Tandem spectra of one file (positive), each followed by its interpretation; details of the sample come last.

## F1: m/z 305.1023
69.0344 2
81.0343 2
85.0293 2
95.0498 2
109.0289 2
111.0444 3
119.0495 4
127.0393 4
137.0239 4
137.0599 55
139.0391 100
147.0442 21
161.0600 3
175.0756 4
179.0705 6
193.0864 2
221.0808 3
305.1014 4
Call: [M+H]+ of C16H16O6; best candidate, uncertain: Symplocosidin, COc1cc(C2Oc3cc(O)cc(O)c3CC2O)ccc1O. Class: Flavonoids. Collision energy 27.5.
Ranked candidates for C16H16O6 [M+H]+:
57% Symplocosidin, COc1cc(C2Oc3cc(O)cc(O)c3CC2O)ccc1O
10% 4'-O-Methylcatechin, COc1ccc(C2Oc3cc(O)cc(O)c3CC2O)cc1O
33% something else
Assigned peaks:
305.1014: precursor
179.0705: C10H11O3+
175.0756: C11H11O2+
147.0442: C9H7O2+
139.0391: C7H7O3+
137.0599: C8H9O2+
137.0239: C7H5O3+
127.0393: C6H7O3+
119.0495: C8H7O+

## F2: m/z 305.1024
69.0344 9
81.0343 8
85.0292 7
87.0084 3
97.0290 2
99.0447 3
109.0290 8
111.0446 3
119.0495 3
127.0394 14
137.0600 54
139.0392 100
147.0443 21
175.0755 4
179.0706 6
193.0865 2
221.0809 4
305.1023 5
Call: [M+H]+ of C16H16O6; best candidate, uncertain: Symplocosidin, COc1cc(C2Oc3cc(O)cc(O)c3CC2O)ccc1O. Class: Flavonoids. Collision energy 27.5.
Ranked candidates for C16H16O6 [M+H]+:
55% Symplocosidin, COc1cc(C2Oc3cc(O)cc(O)c3CC2O)ccc1O
10% 4'-O-Methylcatechin, COc1ccc(C2Oc3cc(O)cc(O)c3CC2O)cc1O
35% something else
Assigned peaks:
305.1023: precursor
179.0706: C10H11O3+
147.0443: C9H7O2+
139.0392: C7H7O3+
137.0600: C8H9O2+
127.0394: C6H7O3+
109.0290: C6H5O2+
85.0292: C4H5O2+
81.0343: C5H5O+
69.0344: C4H5O+

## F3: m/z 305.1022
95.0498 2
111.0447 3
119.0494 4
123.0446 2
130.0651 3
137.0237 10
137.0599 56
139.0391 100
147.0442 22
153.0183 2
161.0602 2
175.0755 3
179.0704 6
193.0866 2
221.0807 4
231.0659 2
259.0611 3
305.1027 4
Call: [M+H]+ of C16H16O6; best candidate, uncertain: Symplocosidin, COc1cc(C2Oc3cc(O)cc(O)c3CC2O)ccc1O. Class: Flavonoids. Collision energy 27.5.
Ranked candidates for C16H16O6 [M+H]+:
56% Symplocosidin, COc1cc(C2Oc3cc(O)cc(O)c3CC2O)ccc1O
10% 4'-O-Methylcatechin, COc1ccc(C2Oc3cc(O)cc(O)c3CC2O)cc1O
34% something else
Assigned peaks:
305.1027: precursor
179.0704: C10H11O3+
147.0442: C9H7O2+
139.0391: C7H7O3+
137.0599: C8H9O2+
137.0237: C7H5O3+

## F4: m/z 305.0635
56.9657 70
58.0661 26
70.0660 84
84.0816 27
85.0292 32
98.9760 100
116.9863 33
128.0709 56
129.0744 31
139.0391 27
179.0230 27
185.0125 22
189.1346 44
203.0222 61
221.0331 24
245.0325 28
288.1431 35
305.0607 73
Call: By mass alone: 139.0391 C7H7O3+, 128.0709 C6H10NO2+, 85.0292 C4H5O2+. Collision energy 27.5.

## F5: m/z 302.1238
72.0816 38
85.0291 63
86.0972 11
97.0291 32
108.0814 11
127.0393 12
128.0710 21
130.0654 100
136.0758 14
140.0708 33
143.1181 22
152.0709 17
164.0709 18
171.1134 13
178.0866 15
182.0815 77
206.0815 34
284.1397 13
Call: Ion C13H20NO7+, likely [M+H]+ of C13H19NO7; structure open. Collision energy 27.5.
Ranked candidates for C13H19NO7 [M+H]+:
26% CCC1=C(C)C(=O)N(C2OC(CO)C(O)C(O)C2O)C1=O
74% something else
Assigned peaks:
206.0815: C11H12NO3+
182.0815: C9H12NO3+
178.0866: C10H12NO2+
164.0709: C9H10NO2+
152.0709: C8H10NO2+
140.0708: C7H10NO2+
136.0758: C8H10NO+
130.0654: C9H8N+
128.0710: C6H10NO2+
127.0393: C6H7O3+
108.0814: C7H10N+
97.0291: C5H5O2+
86.0972: C5H12N+
85.0291: C4H5O2+
72.0816: C4H10N+

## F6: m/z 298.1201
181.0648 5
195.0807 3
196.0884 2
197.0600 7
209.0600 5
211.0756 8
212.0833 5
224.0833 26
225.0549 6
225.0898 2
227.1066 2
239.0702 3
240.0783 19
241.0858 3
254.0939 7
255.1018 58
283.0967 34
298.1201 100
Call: Candidate ion formulas, none certain: C14H21NO4P+ 0.49. Collision energy 27.5.

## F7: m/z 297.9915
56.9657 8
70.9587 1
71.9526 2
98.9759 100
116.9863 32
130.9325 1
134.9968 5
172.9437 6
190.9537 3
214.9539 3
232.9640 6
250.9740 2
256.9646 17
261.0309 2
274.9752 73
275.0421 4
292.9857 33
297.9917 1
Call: Likely inorganic or metal-containing ion. Collision energy 27.5.

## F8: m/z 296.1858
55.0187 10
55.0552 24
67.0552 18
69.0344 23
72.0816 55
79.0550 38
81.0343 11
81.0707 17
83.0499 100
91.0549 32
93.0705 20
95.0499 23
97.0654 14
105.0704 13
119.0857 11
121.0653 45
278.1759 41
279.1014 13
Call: [M+H]+ of C16H25NO4; a weak lead is timuramide B, CC1C=CC(C=CCCC=CC(=O)NCC(C)(C)O)OO1 or something close to it. Collision energy 27.5.
Ranked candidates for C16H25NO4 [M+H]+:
32% timuramide B, CC1C=CC(C=CCCC=CC(=O)NCC(C)(C)O)OO1
68% something else
Assigned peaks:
278.1759: C16H24NO3+
121.0653: C8H9O+
119.0857: C9H11+
105.0704: C8H9+
97.0654: C6H9O+
95.0499: C6H7O+
93.0705: C7H9+
91.0549: C7H7+
83.0499: C5H7O+
81.0707: C6H9+
81.0343: C5H5O+
79.0550: C6H7+
72.0816: C4H10N+
69.0344: C4H5O+
67.0552: C5H7+
55.0552: C4H7+
55.0187: C3H3O+

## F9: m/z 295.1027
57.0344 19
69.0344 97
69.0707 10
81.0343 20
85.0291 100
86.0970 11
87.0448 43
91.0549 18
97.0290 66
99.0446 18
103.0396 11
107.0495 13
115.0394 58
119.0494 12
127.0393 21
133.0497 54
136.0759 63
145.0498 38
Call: Losses from the precursor: C6H10O5 to 133.0497, C6H12O6 to 115.0394. By mass alone: 145.0498 C6H9O4+, 136.0759 C8H10NO+, 133.0497 C5H9O4+, 127.0393 C6H7O3+, 115.0394 C5H7O3+, 103.0396 C4H7O3+, 99.0446 C5H7O2+, 97.0290 C5H5O2+, 91.0549 C7H7+, 87.0448 C4H7O2+, 86.0970 C5H12N+, 85.0291 C4H5O2+. Commonly read as 136.0759 (tyrosine immonium), 91.0549 (benzyl or tropylium), though other structures fit. Collision energy 27.5.

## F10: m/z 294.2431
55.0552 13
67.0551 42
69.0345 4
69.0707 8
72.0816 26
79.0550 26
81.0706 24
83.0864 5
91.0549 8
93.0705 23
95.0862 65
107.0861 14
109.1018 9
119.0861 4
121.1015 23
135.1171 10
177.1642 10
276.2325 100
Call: Ion C18H32NO2+, likely [M+H]+ of C18H31NO2; structure open. Collision energy 27.5.
Assigned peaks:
276.2325: C18H30NO+
177.1642: C13H21+
135.1171: C10H15+
121.1015: C9H13+
119.0861: C9H11+
109.1018: C8H13+
107.0861: C8H11+
95.0862: C7H11+
93.0705: C7H9+
91.0549: C7H7+
83.0864: C6H11+
81.0706: C6H9+
79.0550: C6H7+
72.0816: C4H10N+
69.0707: C5H9+
69.0345: C4H5O+
67.0551: C5H7+
55.0552: C4H7+

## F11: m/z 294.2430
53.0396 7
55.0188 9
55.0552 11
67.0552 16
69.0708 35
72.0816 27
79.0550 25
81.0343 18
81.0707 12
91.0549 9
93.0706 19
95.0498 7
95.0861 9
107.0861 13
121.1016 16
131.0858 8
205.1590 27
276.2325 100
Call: Ion C18H32NO2+, likely [M+H]+ of C18H31NO2; structure open. Collision energy 27.5.
Assigned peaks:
276.2325: C18H30NO+
205.1590: C14H21O+
131.0858: C10H11+
121.1016: C9H13+
107.0861: C8H11+
95.0861: C7H11+
95.0498: C6H7O+
93.0706: C7H9+
91.0549: C7H7+
81.0707: C6H9+
81.0343: C5H5O+
79.0550: C6H7+
72.0816: C4H10N+
69.0708: C5H9+
67.0552: C5H7+
55.0552: C4H7+
55.0188: C3H3O+
53.0396: C4H5+

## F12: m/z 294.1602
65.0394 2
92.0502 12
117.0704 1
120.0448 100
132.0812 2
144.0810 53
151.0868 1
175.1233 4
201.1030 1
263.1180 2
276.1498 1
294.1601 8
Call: Likely 2-amino-N-[2-(1H-indol-3-yl)ethyl]-N-methylbenzamide, CN(CCc1c[nH]c2ccccc12)C(=O)c1ccccc1N (C18H19N3O, [M+H]+). Collision energy 27.5.
Ranked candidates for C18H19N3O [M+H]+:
72% 2-amino-N-[2-(1H-indol-3-yl)ethyl]-N-methylbenzamide, CN(CCc1c[nH]c2ccccc12)C(=O)c1ccccc1N
28% something else
Assigned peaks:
294.1601: precursor
144.0810: C10H10N+
120.0448: C7H6NO+
92.0502: C6H6N+

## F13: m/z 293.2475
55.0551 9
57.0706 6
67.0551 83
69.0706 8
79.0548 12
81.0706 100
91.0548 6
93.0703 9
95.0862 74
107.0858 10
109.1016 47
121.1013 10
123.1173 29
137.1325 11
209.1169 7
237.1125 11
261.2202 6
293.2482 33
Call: Tentatively the lipid FA 18:3 methyl ester (C19H32O2, [M+H]+). Collision energy 27.5.
Assigned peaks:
293.2482: precursor
137.1325: C10H17+
123.1173: C9H15+
121.1013: C9H13+
109.1016: C8H13+
107.0858: C8H11+
95.0862: C7H11+
93.0703: C7H9+
91.0548: C7H7+
81.0706: C6H9+
79.0548: C6H7+
69.0706: C5H9+
67.0551: C5H7+
57.0706: C4H9+
55.0551: C4H7+

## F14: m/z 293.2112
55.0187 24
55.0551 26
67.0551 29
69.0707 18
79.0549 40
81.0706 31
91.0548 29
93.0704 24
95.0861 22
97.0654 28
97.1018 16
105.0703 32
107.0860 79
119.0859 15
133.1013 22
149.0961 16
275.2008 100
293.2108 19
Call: Tentatively the lipid FA 18:4;O (C18H28O3, [M+H]+). Collision energy 27.5.
Assigned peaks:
293.2108: precursor
275.2008: C18H27O2+
149.0961: C10H13O+
133.1013: C10H13+
119.0859: C9H11+
107.0860: C8H11+
105.0703: C8H9+
97.1018: C7H13+
97.0654: C6H9O+
95.0861: C7H11+
93.0704: C7H9+
91.0548: C7H7+
81.0706: C6H9+
79.0549: C6H7+
69.0707: C5H9+
67.0551: C5H7+
55.0551: C4H7+
55.0187: C3H3O+

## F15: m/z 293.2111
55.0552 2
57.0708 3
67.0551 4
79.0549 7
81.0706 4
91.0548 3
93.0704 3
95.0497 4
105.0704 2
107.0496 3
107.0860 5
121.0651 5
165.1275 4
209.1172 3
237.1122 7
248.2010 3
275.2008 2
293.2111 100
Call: Composition C18H29O3+; not identified further. Collision energy 27.5.
Ranked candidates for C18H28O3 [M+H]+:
15% FA 18:4+1O, CCC=CCC1C(=O)C=CC1CCCCCCCC(=O)O
85% something else
Assigned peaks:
293.2111: precursor
275.2008: C18H27O2+
209.1172: C12H17O3+
165.1275: C11H17O+
121.0651: C8H9O+
107.0860: C8H11+
107.0496: C7H7O+
105.0704: C8H9+
95.0497: C6H7O+
93.0704: C7H9+
91.0548: C7H7+
81.0706: C6H9+
79.0549: C6H7+
67.0551: C5H7+
57.0708: C4H9+
55.0552: C4H7+

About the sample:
Source given for the study: Zanthoxylum armatum
Mass spectrometer: Q Exactive
Title: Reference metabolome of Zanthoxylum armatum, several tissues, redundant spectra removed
